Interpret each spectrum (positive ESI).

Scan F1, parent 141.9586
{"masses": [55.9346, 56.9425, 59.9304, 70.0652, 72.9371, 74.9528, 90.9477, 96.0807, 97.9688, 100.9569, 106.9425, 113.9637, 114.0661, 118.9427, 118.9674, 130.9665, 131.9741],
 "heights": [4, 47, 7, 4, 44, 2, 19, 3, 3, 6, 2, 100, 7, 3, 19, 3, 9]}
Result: Reads as inorganic or metal-containing ion. Elutes at 363 s.

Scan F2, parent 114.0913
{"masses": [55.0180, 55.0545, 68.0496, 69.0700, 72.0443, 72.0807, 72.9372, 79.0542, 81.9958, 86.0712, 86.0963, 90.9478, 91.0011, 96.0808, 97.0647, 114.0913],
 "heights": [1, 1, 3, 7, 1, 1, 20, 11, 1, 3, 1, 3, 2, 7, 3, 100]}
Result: Assigned ions: 96.0808 C6H10N+, 79.0542 C6H7+, 69.0700 C5H9+. Ion C6H12NO+, likely [M+H]+ of C6H11NO; structure open. Elutes at 363 s.
Chance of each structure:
0.34 Caprolactam, OC1=NCCCCC1 as [M+H]+
0.04 Aminocaproic acid, NCCCCCC(=O)O as [M+H-H2O]+
0.62 something else

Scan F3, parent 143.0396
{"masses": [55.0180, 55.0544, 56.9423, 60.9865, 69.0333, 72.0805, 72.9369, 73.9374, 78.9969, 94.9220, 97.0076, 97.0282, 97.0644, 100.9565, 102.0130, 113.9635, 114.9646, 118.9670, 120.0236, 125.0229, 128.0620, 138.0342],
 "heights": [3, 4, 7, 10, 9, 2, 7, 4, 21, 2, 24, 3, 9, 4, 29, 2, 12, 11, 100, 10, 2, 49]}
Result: Fragments with one fitting formula: 97.0644 C6H9O+, 69.0333 C4H5O+. Elutes at 364 s.

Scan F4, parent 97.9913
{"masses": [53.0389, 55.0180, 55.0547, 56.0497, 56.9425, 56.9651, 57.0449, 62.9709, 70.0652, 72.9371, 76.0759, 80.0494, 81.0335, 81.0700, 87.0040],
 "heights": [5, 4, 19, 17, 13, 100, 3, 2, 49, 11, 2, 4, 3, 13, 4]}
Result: No annotation. Elutes at 364 s.

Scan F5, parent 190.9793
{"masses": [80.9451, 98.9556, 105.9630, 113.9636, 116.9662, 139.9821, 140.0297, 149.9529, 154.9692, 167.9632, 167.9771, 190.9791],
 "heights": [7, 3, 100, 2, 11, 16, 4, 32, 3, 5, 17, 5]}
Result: Reads as inorganic or metal-containing ion. Elutes at 365 s.

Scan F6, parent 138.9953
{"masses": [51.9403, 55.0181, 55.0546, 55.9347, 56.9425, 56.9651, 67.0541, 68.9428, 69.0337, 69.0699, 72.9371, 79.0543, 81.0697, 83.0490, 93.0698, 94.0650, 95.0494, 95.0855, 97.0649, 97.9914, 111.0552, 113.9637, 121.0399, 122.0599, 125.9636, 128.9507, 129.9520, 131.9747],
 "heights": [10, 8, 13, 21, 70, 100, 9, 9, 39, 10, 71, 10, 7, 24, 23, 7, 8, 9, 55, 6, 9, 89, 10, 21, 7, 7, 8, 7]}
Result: Reads as inorganic or metal-containing ion. A better scan would help confirm this. Elutes at 365 s.

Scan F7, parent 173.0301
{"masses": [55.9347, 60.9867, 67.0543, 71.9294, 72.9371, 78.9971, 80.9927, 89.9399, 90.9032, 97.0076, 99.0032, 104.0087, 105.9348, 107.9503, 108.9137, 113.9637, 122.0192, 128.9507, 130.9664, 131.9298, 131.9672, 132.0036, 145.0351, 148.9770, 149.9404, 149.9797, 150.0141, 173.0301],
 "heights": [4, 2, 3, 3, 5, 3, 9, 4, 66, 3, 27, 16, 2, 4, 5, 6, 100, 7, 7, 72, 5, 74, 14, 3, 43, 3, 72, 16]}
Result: Reads as inorganic or metal-containing ion. Elutes at 366 s.

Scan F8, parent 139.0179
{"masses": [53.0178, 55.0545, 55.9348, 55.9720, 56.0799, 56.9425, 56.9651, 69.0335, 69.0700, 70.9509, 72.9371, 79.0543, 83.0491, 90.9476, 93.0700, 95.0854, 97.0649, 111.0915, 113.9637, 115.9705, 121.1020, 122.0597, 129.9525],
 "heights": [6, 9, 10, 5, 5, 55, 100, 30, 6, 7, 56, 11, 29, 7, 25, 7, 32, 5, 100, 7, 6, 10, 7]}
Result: Reads as inorganic or metal-containing ion. A better scan would help confirm this. Elutes at 367 s.

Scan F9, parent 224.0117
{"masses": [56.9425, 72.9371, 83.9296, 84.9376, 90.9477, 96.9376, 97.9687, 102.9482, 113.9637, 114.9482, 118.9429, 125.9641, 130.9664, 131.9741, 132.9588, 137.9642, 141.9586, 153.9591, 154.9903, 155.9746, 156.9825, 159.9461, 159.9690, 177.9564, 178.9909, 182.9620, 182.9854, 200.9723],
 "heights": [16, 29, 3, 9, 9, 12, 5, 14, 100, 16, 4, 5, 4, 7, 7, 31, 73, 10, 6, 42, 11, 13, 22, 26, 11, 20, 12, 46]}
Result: Reads as inorganic or metal-containing ion. Elutes at 367 s.

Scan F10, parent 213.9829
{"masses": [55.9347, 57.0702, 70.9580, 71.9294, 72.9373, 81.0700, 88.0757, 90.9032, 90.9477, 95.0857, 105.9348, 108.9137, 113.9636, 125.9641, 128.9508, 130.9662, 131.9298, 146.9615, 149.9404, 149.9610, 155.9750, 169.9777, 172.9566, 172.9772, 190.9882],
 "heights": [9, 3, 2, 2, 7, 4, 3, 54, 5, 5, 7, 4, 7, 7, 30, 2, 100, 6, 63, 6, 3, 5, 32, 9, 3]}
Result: Reads as inorganic or metal-containing ion. Elutes at 368 s.

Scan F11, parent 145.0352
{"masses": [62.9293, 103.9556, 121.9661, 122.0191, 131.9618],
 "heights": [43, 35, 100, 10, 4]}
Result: Reads as inorganic or metal-containing ion. A better scan would help confirm this. Elutes at 368 s.

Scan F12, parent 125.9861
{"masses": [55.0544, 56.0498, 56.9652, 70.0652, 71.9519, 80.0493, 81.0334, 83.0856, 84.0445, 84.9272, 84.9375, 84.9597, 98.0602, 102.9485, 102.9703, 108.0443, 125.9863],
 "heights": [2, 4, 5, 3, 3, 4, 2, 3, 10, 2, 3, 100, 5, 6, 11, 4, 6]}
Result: Reads as calcium adduct ion (CaC3H4NO2+). Elutes at 368 s.

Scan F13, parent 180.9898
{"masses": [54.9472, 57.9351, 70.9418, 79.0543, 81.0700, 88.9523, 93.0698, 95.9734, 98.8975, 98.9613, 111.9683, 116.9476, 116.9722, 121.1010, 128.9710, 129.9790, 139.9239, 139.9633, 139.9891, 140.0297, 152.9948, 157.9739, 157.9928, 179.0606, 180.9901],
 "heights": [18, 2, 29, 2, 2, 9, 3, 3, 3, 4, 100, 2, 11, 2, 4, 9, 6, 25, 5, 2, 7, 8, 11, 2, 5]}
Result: Reads as inorganic or metal-containing ion. Elutes at 369 s.

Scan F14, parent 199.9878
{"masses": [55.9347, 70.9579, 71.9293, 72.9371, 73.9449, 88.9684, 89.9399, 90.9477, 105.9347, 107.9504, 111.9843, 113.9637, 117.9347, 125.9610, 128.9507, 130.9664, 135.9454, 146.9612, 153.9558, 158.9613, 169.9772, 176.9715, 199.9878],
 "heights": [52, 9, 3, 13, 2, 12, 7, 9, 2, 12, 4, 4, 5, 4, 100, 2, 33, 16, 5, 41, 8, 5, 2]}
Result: Reads as inorganic or metal-containing ion. Elutes at 369 s.

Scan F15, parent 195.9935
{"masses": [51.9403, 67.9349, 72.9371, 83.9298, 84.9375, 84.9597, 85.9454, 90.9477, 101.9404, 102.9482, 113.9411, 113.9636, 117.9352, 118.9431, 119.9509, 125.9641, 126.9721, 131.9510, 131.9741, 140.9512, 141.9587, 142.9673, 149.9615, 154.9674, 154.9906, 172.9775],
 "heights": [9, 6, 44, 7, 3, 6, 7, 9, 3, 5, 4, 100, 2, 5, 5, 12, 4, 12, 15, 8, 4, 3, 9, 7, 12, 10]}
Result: Reads as inorganic or metal-containing ion. Elutes at 369 s.

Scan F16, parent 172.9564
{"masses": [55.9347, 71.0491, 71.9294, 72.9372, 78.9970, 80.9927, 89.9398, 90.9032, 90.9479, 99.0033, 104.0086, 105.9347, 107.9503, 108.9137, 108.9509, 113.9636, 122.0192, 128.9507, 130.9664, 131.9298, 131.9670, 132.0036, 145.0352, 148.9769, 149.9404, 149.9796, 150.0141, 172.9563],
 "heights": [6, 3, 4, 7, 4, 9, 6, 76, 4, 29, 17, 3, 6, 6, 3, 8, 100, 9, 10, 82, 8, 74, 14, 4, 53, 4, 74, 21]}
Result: Reads as inorganic or metal-containing ion. A better scan would help confirm this. Elutes at 369 s.

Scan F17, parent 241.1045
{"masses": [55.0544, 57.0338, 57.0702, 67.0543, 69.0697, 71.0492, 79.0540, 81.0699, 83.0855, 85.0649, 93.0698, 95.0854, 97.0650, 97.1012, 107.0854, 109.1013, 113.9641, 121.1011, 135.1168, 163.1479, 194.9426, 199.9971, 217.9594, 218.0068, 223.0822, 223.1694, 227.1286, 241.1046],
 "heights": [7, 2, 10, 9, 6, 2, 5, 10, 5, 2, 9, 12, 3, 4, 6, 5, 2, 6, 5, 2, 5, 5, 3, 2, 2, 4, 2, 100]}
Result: Main product ions: 95.0854 C7H11+, 81.0699 C6H9+. Ion C10H18NaO5+, likely [M+Na]+ of C10H18O5; structure open. Elutes at 372 s.

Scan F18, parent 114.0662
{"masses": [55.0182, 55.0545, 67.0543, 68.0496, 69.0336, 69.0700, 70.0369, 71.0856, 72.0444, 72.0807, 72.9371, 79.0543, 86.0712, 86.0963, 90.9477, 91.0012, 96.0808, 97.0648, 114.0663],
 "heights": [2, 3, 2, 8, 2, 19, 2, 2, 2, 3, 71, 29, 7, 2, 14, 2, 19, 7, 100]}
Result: The ion is C4H8N3O+. Elutes at 373 s.

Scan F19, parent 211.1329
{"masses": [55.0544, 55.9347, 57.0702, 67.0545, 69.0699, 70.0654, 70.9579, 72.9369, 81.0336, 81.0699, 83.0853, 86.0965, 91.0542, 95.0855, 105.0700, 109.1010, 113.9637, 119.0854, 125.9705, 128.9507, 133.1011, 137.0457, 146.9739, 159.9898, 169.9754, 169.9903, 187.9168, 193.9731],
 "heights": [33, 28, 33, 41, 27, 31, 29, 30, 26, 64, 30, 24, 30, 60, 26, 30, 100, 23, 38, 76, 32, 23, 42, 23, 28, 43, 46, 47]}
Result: Fragments with one fitting formula: 95.0855 C7H11+, 81.0699 C6H9+, 67.0545 C5H7+. Elutes at 374 s.

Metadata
Species: Mus musculus
Mass spectrometer: Q Exactive
Preparation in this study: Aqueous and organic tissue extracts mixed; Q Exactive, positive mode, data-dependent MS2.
Sample: method: Q Exactive, positive mode, ddMS2; material: oesophagus tissue; extract: aqueous and organic extracts mixed
Title: Mice GIMap Oesophagus Positive
